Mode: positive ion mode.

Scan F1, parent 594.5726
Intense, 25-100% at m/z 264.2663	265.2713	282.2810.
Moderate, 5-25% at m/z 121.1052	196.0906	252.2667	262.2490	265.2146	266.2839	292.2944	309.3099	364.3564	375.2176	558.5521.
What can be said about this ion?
Tentative composition C38H74NO3+. What was isolated is the M+2 isotope of that ion. (p = 0.55). Elutes at 868 s.

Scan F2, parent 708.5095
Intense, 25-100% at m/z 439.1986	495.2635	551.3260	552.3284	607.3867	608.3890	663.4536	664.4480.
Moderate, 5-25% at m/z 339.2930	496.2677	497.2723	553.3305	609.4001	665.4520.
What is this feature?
Neutral losses: C2H7N to 663.4536. No formula scored well. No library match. Elutes at 884 s.

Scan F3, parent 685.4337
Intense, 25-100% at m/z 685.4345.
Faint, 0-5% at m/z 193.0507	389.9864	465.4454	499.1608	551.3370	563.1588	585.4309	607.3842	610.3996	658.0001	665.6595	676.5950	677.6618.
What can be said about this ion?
Neutral losses: C6H6 to 607.3842. Composition C42H63NaO4P+; not identified further. Another ion of the same compound would help confirm this. Elutes at 886 s.

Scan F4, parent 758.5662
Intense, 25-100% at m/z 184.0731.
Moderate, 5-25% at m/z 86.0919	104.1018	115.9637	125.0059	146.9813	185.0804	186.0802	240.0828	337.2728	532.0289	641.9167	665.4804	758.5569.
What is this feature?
Assigned ions: 337.2728 C21H37O3+, 185.0804 C9H13O4+. Probably PC 34:2, C42H80NO8P, as [M+H]+. (p = 0.76). Elutes at 923 s.

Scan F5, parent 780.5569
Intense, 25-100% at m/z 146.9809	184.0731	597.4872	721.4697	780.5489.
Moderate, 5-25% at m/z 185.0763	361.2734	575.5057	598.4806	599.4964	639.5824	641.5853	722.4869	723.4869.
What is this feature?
Fragment formulas: 723.4869 C41H72O8P+, 721.4697 C41H70O8P+, 641.5853 C43H77O3+, 361.2734 C23H37O3+. Probably PC 36:5, C44H78NO8P, as [M+H]+. (p = 0.78). Elutes at 974 s.

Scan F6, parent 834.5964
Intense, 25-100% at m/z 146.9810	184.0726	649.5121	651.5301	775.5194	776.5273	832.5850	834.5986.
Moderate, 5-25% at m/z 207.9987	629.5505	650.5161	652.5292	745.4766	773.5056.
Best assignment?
Neutral losses: C3H9N to 775.5194. Probably PC 40:6, C48H84NO8P, as [M+H]+. This scan alone may not settle the call. (p = 0.74). Elutes at 977 s.

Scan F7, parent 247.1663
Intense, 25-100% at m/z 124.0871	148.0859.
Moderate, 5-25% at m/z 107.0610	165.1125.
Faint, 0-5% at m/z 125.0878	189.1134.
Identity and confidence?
Fragment formulas: 165.1125 C8H13N4+, 148.0859 C8H10N3+, 124.0871 C6H10N3+, 107.0610 C6H7N2+. Tentative composition C12H19N6+. (p = 0.74). Elutes at 979 s.

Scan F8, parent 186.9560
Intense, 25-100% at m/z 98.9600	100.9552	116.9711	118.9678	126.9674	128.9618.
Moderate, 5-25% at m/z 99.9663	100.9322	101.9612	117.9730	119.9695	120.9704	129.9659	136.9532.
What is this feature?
Likely inorganic or metal-containing ion. This scan alone may not settle the call. (p = 0.78). Elutes at 991 s.

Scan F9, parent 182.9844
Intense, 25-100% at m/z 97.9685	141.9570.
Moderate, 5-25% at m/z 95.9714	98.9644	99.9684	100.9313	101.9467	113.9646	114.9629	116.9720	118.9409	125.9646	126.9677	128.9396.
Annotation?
Likely inorganic or metal-containing ion. (p = 0.80). Elutes at 1005 s.

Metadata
Source: Mus musculus
Instrument: maXis
Preparation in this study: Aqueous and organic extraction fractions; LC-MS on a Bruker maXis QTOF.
Extract: aqueous
Project: Mouse dataset
